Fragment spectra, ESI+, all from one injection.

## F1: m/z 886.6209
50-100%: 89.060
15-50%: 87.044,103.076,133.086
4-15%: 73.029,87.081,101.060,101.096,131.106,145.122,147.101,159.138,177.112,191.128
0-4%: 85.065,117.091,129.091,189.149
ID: Fragments with one fitting formula: 159.138 C9H19O2+, 145.122 C8H17O2+, 103.076 C5H11O2+, 101.096 C6H13O+, 101.060 C5H9O2+, 89.060 C4H9O2+, 87.081 C5H11O+, 87.044 C4H7O2+, 73.029 C3H5O2+. RT = 2.4 min

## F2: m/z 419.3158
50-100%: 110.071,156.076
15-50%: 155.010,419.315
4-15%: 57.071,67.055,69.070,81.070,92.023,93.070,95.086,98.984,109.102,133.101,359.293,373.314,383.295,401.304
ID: Tentative composition C26H43O4+. This ion alone may not settle the call. RT = 3.8 min

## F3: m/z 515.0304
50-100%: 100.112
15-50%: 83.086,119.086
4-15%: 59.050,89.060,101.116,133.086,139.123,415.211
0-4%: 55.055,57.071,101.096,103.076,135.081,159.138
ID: Fragments with one fitting formula: 119.086 C9H11+, 100.112 C6H14N+, 89.060 C4H9O2+, 83.086 C6H11+. RT = 2.1 min

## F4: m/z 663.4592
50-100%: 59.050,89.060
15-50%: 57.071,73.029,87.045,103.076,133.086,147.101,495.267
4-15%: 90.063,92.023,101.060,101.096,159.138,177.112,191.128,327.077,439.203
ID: Fragments with one fitting formula: 133.086 C6H13O3+, 103.076 C5H11O2+, 101.096 C6H13O+, 101.060 C5H9O2+, 89.060 C4H9O2+, 87.045 C4H7O2+, 73.029 C3H5O2+. RT = 2.3 min

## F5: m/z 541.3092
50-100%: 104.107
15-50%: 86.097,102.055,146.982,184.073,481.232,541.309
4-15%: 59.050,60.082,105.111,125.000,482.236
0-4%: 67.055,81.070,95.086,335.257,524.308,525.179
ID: Probably LPC 18:3, C26H48NO7P, as [M+Na]+. What was isolated is the M+1 isotope of that ion. Estimated probability 0.82. RT = 2.8 min

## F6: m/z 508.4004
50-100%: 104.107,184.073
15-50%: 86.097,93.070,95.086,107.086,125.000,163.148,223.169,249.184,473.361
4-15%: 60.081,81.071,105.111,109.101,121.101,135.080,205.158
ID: Fragments with one fitting formula: 121.101 C9H13+, 109.101 C8H13+, 107.086 C8H11+, 104.107 C5H14NO+, 95.086 C7H11+, 93.070 C7H9+, 86.097 C5H12N+, 81.071 C6H9+, 60.081 C3H10N+. RT = 3.8 min

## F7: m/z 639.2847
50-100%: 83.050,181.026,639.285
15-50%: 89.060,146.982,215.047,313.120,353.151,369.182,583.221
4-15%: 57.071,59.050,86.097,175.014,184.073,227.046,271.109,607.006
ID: Fragments with one fitting formula: 89.060 C4H9O2+, 86.097 C5H12N+, 83.050 C5H7O+. RT = 3.6 min

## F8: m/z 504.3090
50-100%: 363.289
15-50%: 67.055 [C5H7+],71.086 [C5H11+],81.070 [C6H9+],86.097 [C5H12N+],89.060,93.070 [C7H9+],95.086 [C7H11+],104.107 [C5H14NO+],486.350
4-15%: 57.071 [C4H9+],121.065 [C8H9O+],125.000 [C2H6O4P+],133.086,184.073 [C5H15NO4P+],360.209,364.293,487.351
ID: Tentative composition C25H47NO7P+. This scan alone may not settle the call. Estimated probability 0.65. RT = 3.6 min

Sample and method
Sample origin: Homo sapiens
MS platform: Q-Exactive MS
Study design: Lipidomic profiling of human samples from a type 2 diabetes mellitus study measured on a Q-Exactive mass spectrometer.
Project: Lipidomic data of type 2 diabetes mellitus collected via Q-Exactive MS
